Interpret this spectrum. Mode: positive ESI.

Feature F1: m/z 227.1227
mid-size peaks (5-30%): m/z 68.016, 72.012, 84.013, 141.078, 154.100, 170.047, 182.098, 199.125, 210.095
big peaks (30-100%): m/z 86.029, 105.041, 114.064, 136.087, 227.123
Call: The ion at 114.064 would be the monomer if this is a proton-bound dimer. Neutral losses: NH3 to 210.095. No formula scored well. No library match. Observed at 1.3 min.

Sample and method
Source given for the study: Skin microbe isolates
Acquired on: impact HD
Sample: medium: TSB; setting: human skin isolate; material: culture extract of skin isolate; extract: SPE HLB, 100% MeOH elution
Dataset: Human Skin Microbiome Isolates
